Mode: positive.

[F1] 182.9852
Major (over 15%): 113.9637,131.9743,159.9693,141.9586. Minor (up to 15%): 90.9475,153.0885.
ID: Reads as inorganic or metal-containing ion. RT = 170 s

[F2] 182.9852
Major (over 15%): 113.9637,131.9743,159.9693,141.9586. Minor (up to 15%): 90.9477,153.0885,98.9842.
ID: Reads as inorganic or metal-containing ion. RT = 165 s

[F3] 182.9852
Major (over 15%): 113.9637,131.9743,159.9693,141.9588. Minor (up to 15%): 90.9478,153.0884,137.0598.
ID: Reads as inorganic or metal-containing ion. RT = 181 s

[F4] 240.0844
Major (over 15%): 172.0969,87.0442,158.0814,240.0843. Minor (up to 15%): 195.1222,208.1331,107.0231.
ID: Tentative composition C9H15NNaO5+. This ion alone may not settle the call. RT = 181 s.
Annotated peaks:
  87.0442: C4H7O2+
  158.0814: C7H12NO3+
  172.0969: C8H14NO3+
  240.0843: C9H15NNaO5+ precursor

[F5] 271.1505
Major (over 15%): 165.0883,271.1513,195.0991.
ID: Ranked ion formulas (unconfirmed): C9H23N2O7+ (score 0.25, explains 75%). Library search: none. RT = 178 s

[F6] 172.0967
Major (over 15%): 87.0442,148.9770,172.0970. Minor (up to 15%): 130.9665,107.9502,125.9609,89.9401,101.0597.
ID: Tentative composition C8H14NO3+. A better scan would help confirm this. RT = 172 s.
Annotated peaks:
  87.0442: C4H7O2+
  101.0597: C5H9O2+
  172.0970: C8H14NO3+ precursor

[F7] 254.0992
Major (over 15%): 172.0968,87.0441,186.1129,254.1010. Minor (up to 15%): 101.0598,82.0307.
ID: Tentatively 2-[acetyl(2-acetyloxyethyl)amino]ethyl acetate, CC(=O)OCCN(CCOC(C)=O)C(C)=O (C10H17NO5, [M+Na]+). RT = 173 s.
Ranked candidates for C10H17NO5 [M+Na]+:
  2-[acetyl(2-acetyloxyethyl)amino]ethyl acetate, CC(=O)OCCN(CCOC(C)=O)C(C)=O 0.65
  not listed 0.35
Annotated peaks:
  87.0441: C4H7O2+
  101.0598: C5H9O2+
  172.0968: C8H14NO3+
  186.1129: C9H16NO3+
  254.1010: C10H17NNaO5+ precursor

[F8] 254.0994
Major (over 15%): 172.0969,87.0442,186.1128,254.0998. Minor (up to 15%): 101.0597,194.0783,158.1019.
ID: Tentatively 2-[acetyl(2-acetyloxyethyl)amino]ethyl acetate, CC(=O)OCCN(CCOC(C)=O)C(C)=O (C10H17NO5, [M+Na]+). Likely class: Carboxylic acids and derivatives. RT = 183 s.
Ranked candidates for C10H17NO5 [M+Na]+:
  2-[acetyl(2-acetyloxyethyl)amino]ethyl acetate, CC(=O)OCCN(CCOC(C)=O)C(C)=O 0.65
  not listed 0.35
Annotated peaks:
  87.0442: C4H7O2+
  101.0597: C5H9O2+
  172.0969: C8H14NO3+
  186.1128: C9H16NO3+
  194.0783: C8H13NNaO3+
  254.0998: C10H17NNaO5+ precursor

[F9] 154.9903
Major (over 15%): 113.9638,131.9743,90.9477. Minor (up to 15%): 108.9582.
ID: Reads as inorganic or metal-containing ion. RT = 170 s

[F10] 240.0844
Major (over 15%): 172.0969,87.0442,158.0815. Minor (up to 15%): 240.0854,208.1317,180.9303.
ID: Tentative composition C9H15NNaO5+. This ion alone may not settle the call. RT = 176 s.
Annotated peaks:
  87.0442: C4H7O2+
  158.0815: C7H12NO3+
  172.0969: C8H14NO3+
  240.0854: C9H15NNaO5+ precursor

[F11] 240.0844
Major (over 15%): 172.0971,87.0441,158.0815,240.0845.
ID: Tentative composition C9H15NNaO5+. This ion alone may not settle the call. RT = 171 s.
Annotated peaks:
  87.0441: C4H7O2+
  158.0815: C7H12NO3+
  172.0971: C8H14NO3+
  240.0845: C9H15NNaO5+ precursor

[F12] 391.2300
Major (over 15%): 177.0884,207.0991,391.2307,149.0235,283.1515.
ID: [M+H]+ of C15H30N6O6, probably Hexa(methoxymethyl)melamine, COCN(COC)c1nc(N(COC)COC)nc(N(COC)COC)n1. Likely class: Organonitrogen compounds. RT = 180 s.
Ranked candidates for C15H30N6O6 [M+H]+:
  Hexa(methoxymethyl)melamine, COCN(COC)c1nc(N(COC)COC)nc(N(COC)COC)n1 0.79
  not listed 0.21
Annotated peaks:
  149.0235: C8H5O3+
  283.1515: C13H21N3O4+•
  391.2307: C15H31N6O6+ precursor

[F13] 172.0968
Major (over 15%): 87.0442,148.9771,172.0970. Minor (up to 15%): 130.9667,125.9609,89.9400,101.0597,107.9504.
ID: Tentative composition C8H14NO3+. A better scan would help confirm this. RT = 182 s.
Annotated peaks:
  87.0442: C4H7O2+
  101.0597: C5H9O2+
  172.0970: C8H14NO3+ precursor

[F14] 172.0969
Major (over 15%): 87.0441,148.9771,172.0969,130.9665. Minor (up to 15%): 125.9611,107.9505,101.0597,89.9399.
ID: Tentative composition C8H14NO3+. Possibly formed in the source. RT = 167 s.
Annotated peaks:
  87.0441: C4H7O2+
  101.0597: C5H9O2+
  172.0969: C8H14NO3+ precursor

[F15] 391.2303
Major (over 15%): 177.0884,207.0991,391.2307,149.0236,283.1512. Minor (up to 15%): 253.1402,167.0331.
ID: [M+H]+ of C15H30N6O6, probably Hexa(methoxymethyl)melamine, COCN(COC)c1nc(N(COC)COC)nc(N(COC)COC)n1. RT = 183 s.
Ranked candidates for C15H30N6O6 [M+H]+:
  Hexa(methoxymethyl)melamine, COCN(COC)c1nc(N(COC)COC)nc(N(COC)COC)n1 0.79
  not listed 0.21
Annotated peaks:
  149.0236: C8H5O3+
  167.0331: C8H7O4+
  253.1402: C9H21N2O6+
  283.1512: C13H21N3O4+•
  391.2307: C15H31N6O6+ precursor

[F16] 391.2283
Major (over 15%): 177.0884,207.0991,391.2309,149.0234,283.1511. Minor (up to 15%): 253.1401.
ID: [M+H]+ of C15H30N6O6, probably Hexa(methoxymethyl)melamine, COCN(COC)c1nc(N(COC)COC)nc(N(COC)COC)n1. Likely class: Organonitrogen compounds. RT = 185 s.
Ranked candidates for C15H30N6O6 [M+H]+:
  Hexa(methoxymethyl)melamine, COCN(COC)c1nc(N(COC)COC)nc(N(COC)COC)n1 0.79
  not listed 0.21
Annotated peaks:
  149.0234: C8H5O3+
  253.1401: C9H21N2O6+
  283.1511: C13H21N3O4+•
  391.2309: C15H31N6O6+ precursor

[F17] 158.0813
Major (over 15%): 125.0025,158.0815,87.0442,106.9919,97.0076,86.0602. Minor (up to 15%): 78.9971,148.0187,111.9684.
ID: Tentative composition C7H12NO3+. Much of the strong signal is not assigned to this ion. RT = 168 s

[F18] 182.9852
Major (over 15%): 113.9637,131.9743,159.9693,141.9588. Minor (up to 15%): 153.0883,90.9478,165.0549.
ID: Reads as inorganic or metal-containing ion. RT = 186 s

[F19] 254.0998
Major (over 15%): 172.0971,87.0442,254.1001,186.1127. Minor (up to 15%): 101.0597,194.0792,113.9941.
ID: Tentatively 2-[acetyl(2-acetyloxyethyl)amino]ethyl acetate, CC(=O)OCCN(CCOC(C)=O)C(C)=O (C10H17NO5, [M+Na]+). Likely class: Carboxylic acids and derivatives. RT = 178 s.
Ranked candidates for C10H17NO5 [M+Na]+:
  2-[acetyl(2-acetyloxyethyl)amino]ethyl acetate, CC(=O)OCCN(CCOC(C)=O)C(C)=O 0.65
  not listed 0.35
Annotated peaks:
  87.0442: C4H7O2+
  101.0597: C5H9O2+
  172.0971: C8H14NO3+
  186.1127: C9H16NO3+
  194.0792: C8H13NNaO3+
  254.1001: C10H17NNaO5+ precursor

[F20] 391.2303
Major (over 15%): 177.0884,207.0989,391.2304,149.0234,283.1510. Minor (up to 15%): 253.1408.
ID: [M+H]+ of C15H30N6O6, probably Hexa(methoxymethyl)melamine, COCN(COC)c1nc(N(COC)COC)nc(N(COC)COC)n1. RT = 172 s.
Ranked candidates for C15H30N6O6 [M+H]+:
  Hexa(methoxymethyl)melamine, COCN(COC)c1nc(N(COC)COC)nc(N(COC)COC)n1 0.79
  not listed 0.21
Annotated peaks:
  149.0234: C8H5O3+
  391.2304: C15H31N6O6+ precursor

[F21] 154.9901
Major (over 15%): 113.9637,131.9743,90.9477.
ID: Reads as inorganic or metal-containing ion. RT = 182 s

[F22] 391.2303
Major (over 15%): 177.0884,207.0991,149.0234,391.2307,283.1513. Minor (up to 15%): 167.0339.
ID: [M+H]+ of C15H30N6O6, probably Hexa(methoxymethyl)melamine, COCN(COC)c1nc(N(COC)COC)nc(N(COC)COC)n1. Likely class: Organonitrogen compounds. RT = 177 s.
Ranked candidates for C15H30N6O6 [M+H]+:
  Hexa(methoxymethyl)melamine, COCN(COC)c1nc(N(COC)COC)nc(N(COC)COC)n1 0.79
  not listed 0.21
Annotated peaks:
  149.0234: C8H5O3+
  167.0339: C8H7O4+
  283.1513: C13H21N3O4+•
  391.2307: C15H31N6O6+ precursor

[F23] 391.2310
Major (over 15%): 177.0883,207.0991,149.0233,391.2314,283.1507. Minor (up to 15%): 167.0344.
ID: [M+H]+ of C15H30N6O6, probably Hexa(methoxymethyl)melamine, COCN(COC)c1nc(N(COC)COC)nc(N(COC)COC)n1. Likely class: Organonitrogen compounds. RT = 188 s.
Ranked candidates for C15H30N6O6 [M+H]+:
  Hexa(methoxymethyl)melamine, COCN(COC)c1nc(N(COC)COC)nc(N(COC)COC)n1 0.79
  not listed 0.21
Annotated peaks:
  149.0233: C8H5O3+
  391.2314: C15H31N6O6+ precursor

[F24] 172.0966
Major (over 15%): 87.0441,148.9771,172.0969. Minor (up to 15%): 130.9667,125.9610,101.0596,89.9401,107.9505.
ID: Tentative composition C8H14NO3+. A better scan would help confirm this. RT = 187 s.
Annotated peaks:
  87.0441: C4H7O2+
  101.0596: C5H9O2+
  172.0969: C8H14NO3+ precursor

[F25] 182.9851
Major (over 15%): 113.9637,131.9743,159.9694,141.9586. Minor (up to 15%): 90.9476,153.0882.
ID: Reads as inorganic or metal-containing ion. RT = 176 s

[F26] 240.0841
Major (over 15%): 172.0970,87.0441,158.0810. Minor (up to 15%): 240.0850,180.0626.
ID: Tentative composition C9H15NNaO5+. This ion alone may not settle the call. RT = 187 s.
Annotated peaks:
  87.0441: C4H7O2+
  158.0810: C7H12NO3+
  172.0970: C8H14NO3+
  240.0850: C9H15NNaO5+ precursor

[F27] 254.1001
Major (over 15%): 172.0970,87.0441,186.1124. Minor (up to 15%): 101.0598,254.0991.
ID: Tentatively 2-[acetyl(2-acetyloxyethyl)amino]ethyl acetate, CC(=O)OCCN(CCOC(C)=O)C(C)=O (C10H17NO5, [M+Na]+). Likely class: Carboxylic acids and derivatives. RT = 166 s.
Ranked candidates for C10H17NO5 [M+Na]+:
  2-[acetyl(2-acetyloxyethyl)amino]ethyl acetate, CC(=O)OCCN(CCOC(C)=O)C(C)=O 0.65
  not listed 0.35
Annotated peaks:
  87.0441: C4H7O2+
  101.0598: C5H9O2+
  172.0970: C8H14NO3+
  186.1124: C9H16NO3+
  254.0991: C10H17NNaO5+ precursor

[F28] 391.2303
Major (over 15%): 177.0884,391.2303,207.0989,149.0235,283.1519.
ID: [M+H]+ of C15H30N6O6, probably Hexa(methoxymethyl)melamine, COCN(COC)c1nc(N(COC)COC)nc(N(COC)COC)n1. RT = 167 s.
Ranked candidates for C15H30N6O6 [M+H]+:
  Hexa(methoxymethyl)melamine, COCN(COC)c1nc(N(COC)COC)nc(N(COC)COC)n1 0.79
  not listed 0.21
Annotated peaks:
  149.0235: C8H5O3+
  283.1519: C13H21N3O4+•
  391.2303: C15H31N6O6+ precursor

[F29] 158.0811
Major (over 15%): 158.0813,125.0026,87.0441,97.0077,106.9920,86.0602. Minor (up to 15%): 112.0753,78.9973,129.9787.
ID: Tentative composition C7H12NO3+. RT = 187 s

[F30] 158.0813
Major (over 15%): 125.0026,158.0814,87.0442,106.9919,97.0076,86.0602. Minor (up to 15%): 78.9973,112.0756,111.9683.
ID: Tentative composition C7H12NO3+. Much of the strong signal is not assigned to this ion. RT = 175 s

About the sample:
MS platform: Q-Exactive
Run type: blank
Title: Corn Time Laps II
